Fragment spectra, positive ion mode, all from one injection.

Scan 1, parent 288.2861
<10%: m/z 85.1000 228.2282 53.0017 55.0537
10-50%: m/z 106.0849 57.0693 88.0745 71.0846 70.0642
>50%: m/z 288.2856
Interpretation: By mass alone: 88.0745 C4H10NO+, 85.1000 C6H13+, 71.0846 C5H11+, 70.0642 C4H8N+, 57.0693 C4H9+. Elutes at 5.8 min.

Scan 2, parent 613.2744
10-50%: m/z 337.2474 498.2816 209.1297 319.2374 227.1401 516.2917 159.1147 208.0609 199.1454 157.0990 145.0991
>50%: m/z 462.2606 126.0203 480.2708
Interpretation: Ion formula probably C26H47N2O10S2+. What was isolated is the M+2 isotope of that ion. Elutes at 5.7 min.

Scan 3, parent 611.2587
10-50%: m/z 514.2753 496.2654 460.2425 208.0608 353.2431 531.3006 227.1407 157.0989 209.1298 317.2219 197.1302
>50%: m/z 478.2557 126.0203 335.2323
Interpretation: Losses from the precursor: SO3 to 531.3006. Elutes at 5.7 min.

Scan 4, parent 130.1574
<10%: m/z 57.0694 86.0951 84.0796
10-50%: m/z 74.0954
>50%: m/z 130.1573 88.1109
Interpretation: Losses from the precursor: C3H6 to 88.1109, C4H8 to 74.0954. By mass alone: 88.1109 C5H14N+, 86.0951 C5H12N+, 74.0954 C4H12N+, 57.0694 C4H9+. Elutes at 5.9 min.

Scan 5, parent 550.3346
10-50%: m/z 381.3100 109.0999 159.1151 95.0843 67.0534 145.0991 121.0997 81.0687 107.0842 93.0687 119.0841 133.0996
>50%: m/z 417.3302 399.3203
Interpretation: Ion formula probably C27H50NO8S+. What was isolated is the M+2 isotope of that ion. Elutes at 5.8 min.

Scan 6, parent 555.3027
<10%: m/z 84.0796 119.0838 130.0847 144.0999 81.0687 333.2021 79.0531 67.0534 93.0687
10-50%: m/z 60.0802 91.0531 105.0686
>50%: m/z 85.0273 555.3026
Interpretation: By mass alone: 84.0796 C5H10N+, 60.0802 C3H10N+. Elutes at 5.8 min.

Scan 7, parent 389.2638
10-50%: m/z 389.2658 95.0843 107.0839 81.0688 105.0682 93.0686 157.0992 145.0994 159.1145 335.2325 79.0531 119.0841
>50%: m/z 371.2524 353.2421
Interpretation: Losses from the precursor: H2O to 371.2524, 2 H2O to 353.2421, 3 H2O to 335.2325. Elutes at 5.8 min.

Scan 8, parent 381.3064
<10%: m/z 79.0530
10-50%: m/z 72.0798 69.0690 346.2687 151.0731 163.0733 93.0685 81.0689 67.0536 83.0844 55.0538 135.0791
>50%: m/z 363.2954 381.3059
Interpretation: Losses from the precursor: H2O to 363.2954, H2O + NH3 to 346.2687. By mass alone: 83.0844 C6H11+, 72.0798 C4H10N+, 69.0690 C5H9+, 55.0538 C4H7+. Elutes at 5.8 min.

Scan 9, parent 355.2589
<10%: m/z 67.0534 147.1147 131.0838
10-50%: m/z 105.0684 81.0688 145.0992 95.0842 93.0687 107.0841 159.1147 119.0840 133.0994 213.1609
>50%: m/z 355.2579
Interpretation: Unassigned. Elutes at 5.7 min.

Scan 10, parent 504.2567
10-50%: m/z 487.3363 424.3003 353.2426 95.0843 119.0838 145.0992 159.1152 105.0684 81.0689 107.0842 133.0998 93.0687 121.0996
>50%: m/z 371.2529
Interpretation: Ion formula probably C27H38NO8+. May be an in-source fragment. Some main peaks are unassigned, so the spectrum may be mixed. Elutes at 5.7 min.

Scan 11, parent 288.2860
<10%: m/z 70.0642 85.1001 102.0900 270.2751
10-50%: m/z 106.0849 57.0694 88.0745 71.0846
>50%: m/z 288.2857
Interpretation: By mass alone: 88.0745 C4H10NO+, 85.1001 C6H13+, 71.0846 C5H11+, 70.0642 C4H8N+, 57.0694 C4H9+. Elutes at 5.9 min.

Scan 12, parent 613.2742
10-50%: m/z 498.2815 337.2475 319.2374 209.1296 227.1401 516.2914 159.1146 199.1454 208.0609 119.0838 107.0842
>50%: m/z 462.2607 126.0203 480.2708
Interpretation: Ion formula probably C26H47N2O10S2+. What was isolated is the M+2 isotope of that ion. Elutes at 5.8 min.

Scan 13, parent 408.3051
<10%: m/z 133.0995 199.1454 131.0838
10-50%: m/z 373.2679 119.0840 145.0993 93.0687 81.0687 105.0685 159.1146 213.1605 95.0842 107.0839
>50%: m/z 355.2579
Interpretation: Losses from the precursor: H2O + NH3 to 373.2679. Elutes at 5.8 min.

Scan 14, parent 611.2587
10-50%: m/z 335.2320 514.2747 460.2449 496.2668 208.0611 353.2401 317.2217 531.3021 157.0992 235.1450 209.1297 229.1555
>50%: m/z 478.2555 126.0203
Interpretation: Losses from the precursor: SO3 to 531.3021. Elutes at 5.8 min.

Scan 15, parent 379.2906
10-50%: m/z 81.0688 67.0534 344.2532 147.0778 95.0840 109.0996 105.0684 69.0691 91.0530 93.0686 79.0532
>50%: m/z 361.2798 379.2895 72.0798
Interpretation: Losses from the precursor: H2O to 361.2798, H2O + NH3 to 344.2532. By mass alone: 72.0798 C4H10N+, 69.0691 C5H9+. Elutes at 5.8 min.

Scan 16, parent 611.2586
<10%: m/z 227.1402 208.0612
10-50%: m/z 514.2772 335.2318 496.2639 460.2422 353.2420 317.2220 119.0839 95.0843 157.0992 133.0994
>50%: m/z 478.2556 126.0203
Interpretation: No confident match or formula. Elutes at 5.8 min.

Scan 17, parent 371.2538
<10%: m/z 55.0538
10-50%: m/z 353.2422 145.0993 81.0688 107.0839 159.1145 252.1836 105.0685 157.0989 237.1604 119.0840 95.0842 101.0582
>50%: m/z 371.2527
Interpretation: Ranked ion formulas (unconfirmed): C22H36NaO3+ (95% of fragment height). Losses from the precursor: H2O to 353.2422. By mass alone: 55.0538 C4H7+. Elutes at 5.8 min.

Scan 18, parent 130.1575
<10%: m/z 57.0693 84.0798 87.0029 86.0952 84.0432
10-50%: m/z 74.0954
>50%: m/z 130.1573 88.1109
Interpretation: Losses from the precursor: C3H6 to 88.1109, C4H8 to 74.0954. By mass alone: 88.1109 C5H14N+, 74.0954 C4H12N+, 57.0693 C4H9+. Elutes at 5.8 min.

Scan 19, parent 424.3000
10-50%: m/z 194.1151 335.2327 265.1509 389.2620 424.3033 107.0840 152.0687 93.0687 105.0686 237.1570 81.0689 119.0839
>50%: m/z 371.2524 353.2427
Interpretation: Losses from the precursor: H2O + NH3 to 389.2620. Elutes at 5.7 min.

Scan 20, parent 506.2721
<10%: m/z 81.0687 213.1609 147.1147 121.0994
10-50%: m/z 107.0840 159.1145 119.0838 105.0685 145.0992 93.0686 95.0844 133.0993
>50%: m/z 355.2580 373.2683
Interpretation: Ranked ion formulas (unconfirmed): C25H41NNaO8+ (100% of fragment height). Elutes at 5.8 min.

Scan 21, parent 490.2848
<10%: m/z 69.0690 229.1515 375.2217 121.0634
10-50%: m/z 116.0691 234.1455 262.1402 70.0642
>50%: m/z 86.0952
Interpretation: By mass alone: 86.0952 C5H12N+, 70.0642 C4H8N+, 69.0690 C5H9+. Elutes at 5.8 min.

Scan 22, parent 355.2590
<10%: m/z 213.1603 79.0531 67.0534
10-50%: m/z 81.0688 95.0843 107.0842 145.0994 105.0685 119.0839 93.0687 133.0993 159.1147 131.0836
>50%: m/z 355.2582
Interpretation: Not annotated. Elutes at 5.8 min.

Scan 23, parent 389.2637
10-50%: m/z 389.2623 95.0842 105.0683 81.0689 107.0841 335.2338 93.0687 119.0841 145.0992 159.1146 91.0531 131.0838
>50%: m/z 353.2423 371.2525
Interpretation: Losses from the precursor: H2O to 371.2525, 2 H2O to 353.2423, 3 H2O to 335.2338. Elutes at 5.8 min.

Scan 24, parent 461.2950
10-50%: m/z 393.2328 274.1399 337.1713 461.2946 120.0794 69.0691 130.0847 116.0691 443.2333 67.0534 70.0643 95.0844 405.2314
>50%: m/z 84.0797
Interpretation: Losses from the precursor: C4H8 to 405.2314, C5H8 to 393.2328. By mass alone: 84.0797 C5H10N+, 70.0643 C4H8N+, 69.0691 C5H9+. Elutes at 5.8 min.

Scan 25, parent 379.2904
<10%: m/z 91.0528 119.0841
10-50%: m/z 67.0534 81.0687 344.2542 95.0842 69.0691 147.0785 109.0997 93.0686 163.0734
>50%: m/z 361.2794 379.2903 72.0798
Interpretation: Losses from the precursor: H2O to 361.2794, H2O + NH3 to 344.2542. By mass alone: 72.0798 C4H10N+, 69.0691 C5H9+. Elutes at 5.8 min.

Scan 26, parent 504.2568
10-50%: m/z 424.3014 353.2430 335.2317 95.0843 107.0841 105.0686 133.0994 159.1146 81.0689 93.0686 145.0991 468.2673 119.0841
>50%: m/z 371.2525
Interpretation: Ion formula probably C27H38NO8+. May be an in-source fragment. Some main peaks are unassigned, so the spectrum may be mixed. Elutes at 5.8 min.

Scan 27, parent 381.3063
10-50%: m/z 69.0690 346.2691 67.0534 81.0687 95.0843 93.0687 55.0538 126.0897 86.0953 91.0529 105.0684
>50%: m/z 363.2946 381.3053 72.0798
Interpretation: Losses from the precursor: H2O to 363.2946, H2O + NH3 to 346.2691. By mass alone: 86.0953 C5H12N+, 72.0798 C4H10N+, 69.0690 C5H9+, 55.0538 C4H7+. Elutes at 5.9 min.

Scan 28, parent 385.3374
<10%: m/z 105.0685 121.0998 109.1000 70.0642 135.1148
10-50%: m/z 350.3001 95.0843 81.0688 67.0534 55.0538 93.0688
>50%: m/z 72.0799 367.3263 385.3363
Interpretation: Losses from the precursor: H2O to 367.3263, H2O + NH3 to 350.3001. By mass alone: 72.0799 C4H10N+, 70.0642 C4H8N+, 55.0538 C4H7+. Elutes at 5.8 min.

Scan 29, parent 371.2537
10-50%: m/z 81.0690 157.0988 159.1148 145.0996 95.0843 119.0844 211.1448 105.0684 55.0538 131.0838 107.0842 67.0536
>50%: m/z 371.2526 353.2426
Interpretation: Ranked ion formulas (unconfirmed): C22H36NaO3+ (96% of fragment height). Losses from the precursor: H2O to 353.2426. By mass alone: 55.0538 C4H7+. Elutes at 5.9 min.

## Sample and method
Organism or sample type: Mus musculus
MS platform: Q Exactive
Run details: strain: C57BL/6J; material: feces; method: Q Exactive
Study: Hyperglycemic Gut Antibiotic Resilience
Keywords: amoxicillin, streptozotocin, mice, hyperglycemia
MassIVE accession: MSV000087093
